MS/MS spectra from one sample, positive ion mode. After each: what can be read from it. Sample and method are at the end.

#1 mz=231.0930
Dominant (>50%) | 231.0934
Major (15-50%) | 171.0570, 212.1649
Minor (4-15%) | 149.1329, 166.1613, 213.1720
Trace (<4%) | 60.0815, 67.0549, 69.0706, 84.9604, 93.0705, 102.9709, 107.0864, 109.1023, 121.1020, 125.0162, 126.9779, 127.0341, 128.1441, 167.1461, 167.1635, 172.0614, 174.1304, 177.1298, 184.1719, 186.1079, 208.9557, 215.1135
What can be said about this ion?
Fragments with one fitting formula: 93.0705 C7H9+, 67.0549 C5H7+, 60.0815 C3H10N+. Retention time: 3.5 min.

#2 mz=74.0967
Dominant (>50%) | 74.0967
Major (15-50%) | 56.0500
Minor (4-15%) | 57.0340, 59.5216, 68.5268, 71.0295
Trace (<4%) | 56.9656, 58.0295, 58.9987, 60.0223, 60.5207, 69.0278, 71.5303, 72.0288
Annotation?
Tentative composition C4H12N+. Retention time: 3.5 min.

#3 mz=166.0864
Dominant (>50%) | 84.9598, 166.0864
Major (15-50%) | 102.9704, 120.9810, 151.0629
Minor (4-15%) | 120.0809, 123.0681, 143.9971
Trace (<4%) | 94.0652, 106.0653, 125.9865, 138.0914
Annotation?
Composition C9H12NO2+; not identified further. Much of the strong signal is not assigned to this ion. Retention time: 3.5 min.

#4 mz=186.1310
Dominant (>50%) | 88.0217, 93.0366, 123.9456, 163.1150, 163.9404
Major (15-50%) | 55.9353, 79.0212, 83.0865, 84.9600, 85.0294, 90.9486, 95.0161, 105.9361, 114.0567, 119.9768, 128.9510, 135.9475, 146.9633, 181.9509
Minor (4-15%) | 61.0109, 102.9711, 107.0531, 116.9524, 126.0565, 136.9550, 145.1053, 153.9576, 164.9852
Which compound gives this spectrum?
Tentative composition C10H20NS+. Much of the strong signal is not assigned to this ion. Retention time: 3.5 min.

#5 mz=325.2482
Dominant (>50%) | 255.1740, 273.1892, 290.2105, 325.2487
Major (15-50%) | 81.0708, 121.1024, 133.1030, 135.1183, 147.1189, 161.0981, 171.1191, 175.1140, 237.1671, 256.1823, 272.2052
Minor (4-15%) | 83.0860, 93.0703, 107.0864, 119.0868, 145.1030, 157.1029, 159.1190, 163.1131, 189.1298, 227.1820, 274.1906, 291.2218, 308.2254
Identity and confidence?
Losses from the precursor: H2O + NH3 to 290.2105. Tentative composition C18H33N2O3+. This spectrum alone may not be enough to confirm it. Much of the strong signal is not assigned to this ion. Retention time: 3.6 min.

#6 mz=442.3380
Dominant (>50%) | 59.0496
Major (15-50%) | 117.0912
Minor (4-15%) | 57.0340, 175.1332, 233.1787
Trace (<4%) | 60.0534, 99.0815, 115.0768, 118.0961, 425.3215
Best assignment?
Fragments: 175.1332 C9H19O3+, 117.0912 C6H13O2+, 59.0496 C3H7O+, 57.0340 C3H5O+. [M+NH4]+ of C21H44O8, probably PPG (7), CC(O)COC(C)COC(C)COC(C)COC(C)COC(C)COC(C)CO. Class: Organooxygen compounds. Confidence 0.86. Retention time: 3.6 min.
Ranked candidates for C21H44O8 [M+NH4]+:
PPG (7), CC(O)COC(C)COC(C)COC(C)COC(C)COC(C)COC(C)CO, p=86%
CC(O)COCC(C)OCC(C)OCC(C)OCC(C)OCC(C)OCC(C)O, p=3%
none of these, p=11%

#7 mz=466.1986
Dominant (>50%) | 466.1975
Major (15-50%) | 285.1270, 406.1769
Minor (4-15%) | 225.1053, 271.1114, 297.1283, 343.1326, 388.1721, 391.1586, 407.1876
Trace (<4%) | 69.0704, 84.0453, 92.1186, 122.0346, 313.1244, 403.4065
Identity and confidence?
Losses from the precursor: C2H4O2 to 406.1769. Fragment formulas: 406.1769 C23H24N3O4+, 343.1326 C23H19O3+, 297.1283 C22H17O+, 285.1270 C21H17O+. C25H28N3O6+; most likely C25H27N3O6 as [M+H]+. No structure assigned. Confidence 0.88. Retention time: 3.6 min.
Ranked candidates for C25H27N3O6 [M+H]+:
Uroerythrin, C=CC1=C(C)C(=O)N=C1C=c1[nH]c(=Cc2[nH]c(O)c(C)c2CCC(=O)O)c(CCC(=O)O)c1C, p=33%
C=CC1=C(C)C(=Cc2[nH]c(C=C3NC(=O)C(C)=C3CCC(=O)O)c(CCC(=O)O)c2C)NC1=O, p=31%
none of these, p=36%

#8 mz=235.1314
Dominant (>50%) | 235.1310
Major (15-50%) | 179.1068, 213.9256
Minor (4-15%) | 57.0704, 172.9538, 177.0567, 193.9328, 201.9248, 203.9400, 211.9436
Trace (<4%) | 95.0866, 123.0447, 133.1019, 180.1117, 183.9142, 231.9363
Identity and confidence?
Composition C12H20NaO3+; not identified further. Another ion of the same compound would help confirm this. Retention time: 3.6 min.

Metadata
Sample origin: Mus musculus
MS platform: Q-Exactive
Preparation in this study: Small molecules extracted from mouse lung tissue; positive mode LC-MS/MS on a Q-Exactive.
Setting: In chamber
Treatment: intermittent hypoxia/hypercapnia (IHH)
Latitude and longitude as deposited: 32.84 N, 117.26 W
Material: lung tissue
Method: positive mode LC-MS/MS, Q-Exactive
Medium: high-fat diet
Genotype: LDLR knockout
Time: 6 weeks
Study: Mouse Lung Tissue Extract
